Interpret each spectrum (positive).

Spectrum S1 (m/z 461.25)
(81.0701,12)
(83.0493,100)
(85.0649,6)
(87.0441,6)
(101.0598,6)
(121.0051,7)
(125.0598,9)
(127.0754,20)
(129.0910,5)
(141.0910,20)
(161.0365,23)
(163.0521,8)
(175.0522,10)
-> Small ions: 87.0441 C4H7O2+, 81.0701 C6H9+. tR 361 s.

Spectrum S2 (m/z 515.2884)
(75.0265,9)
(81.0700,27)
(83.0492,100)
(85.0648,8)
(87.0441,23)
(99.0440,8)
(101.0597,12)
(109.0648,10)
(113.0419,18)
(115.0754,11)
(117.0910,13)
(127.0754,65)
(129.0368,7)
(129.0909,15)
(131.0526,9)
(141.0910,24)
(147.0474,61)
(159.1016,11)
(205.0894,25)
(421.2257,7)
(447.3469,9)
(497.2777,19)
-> Small ions: 87.0441 C4H7O2+, 81.0700 C6H9+. tR 362 s.

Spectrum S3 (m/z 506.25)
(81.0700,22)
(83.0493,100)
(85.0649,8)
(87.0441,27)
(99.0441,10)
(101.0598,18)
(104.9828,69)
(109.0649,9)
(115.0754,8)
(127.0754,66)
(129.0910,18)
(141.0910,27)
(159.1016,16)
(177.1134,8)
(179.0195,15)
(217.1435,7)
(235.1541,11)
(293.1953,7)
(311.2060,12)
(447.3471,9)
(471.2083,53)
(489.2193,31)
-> Small ions: 87.0441 C4H7O2+, 81.0700 C6H9+. tR 362 s.

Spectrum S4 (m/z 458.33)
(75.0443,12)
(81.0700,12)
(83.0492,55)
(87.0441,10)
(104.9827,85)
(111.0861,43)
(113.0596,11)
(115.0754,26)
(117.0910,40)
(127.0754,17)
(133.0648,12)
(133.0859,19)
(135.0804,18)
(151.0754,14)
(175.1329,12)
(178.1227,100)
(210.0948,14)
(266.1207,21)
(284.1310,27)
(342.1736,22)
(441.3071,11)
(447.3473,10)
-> Small ions: 87.0441 C4H7O2+, 81.0700 C6H9+, 75.0443 C3H7O2+. tR 358 s.

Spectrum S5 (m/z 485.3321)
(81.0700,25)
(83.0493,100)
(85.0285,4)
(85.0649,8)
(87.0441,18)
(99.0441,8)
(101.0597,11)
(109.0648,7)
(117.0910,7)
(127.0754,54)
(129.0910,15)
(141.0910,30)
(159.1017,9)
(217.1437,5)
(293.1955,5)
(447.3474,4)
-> Small ions: 87.0441 C4H7O2+, 81.0700 C6H9+. tR 361 s.

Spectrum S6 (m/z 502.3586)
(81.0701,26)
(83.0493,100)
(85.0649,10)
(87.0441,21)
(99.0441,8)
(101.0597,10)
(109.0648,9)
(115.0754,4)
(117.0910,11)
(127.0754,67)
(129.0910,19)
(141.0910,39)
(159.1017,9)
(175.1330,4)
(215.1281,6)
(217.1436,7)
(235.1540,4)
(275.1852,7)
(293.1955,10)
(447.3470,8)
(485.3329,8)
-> Small ions: 87.0441 C4H7O2+, 81.0701 C6H9+. tR 362 s.

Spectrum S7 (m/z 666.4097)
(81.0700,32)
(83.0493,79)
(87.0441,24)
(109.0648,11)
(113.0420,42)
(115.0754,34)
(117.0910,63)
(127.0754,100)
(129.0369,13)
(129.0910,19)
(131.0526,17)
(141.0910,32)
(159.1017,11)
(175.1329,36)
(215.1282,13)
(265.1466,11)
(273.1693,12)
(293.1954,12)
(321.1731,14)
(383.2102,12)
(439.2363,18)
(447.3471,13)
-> Small ions: 87.0441 C4H7O2+, 81.0700 C6H9+. tR 362 s.

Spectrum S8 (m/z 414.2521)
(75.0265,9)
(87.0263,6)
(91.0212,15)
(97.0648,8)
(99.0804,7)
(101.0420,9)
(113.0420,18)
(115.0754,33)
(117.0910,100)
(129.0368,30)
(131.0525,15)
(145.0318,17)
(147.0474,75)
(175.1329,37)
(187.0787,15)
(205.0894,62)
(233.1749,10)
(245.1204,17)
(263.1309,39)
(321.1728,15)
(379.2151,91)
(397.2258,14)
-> Unknown. tR 361 s.

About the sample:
Source given for the study: environmental samples
Acquired on: Q Exactive
Study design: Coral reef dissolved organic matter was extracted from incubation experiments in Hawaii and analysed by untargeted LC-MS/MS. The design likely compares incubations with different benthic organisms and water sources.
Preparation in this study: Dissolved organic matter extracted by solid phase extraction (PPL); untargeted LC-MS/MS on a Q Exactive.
Extract: solid phase extraction PPL
Material: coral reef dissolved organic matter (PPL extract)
Setting: coral reef incubation experiment
Title: Coral reef DOM - REACTOME Hawaii 2017
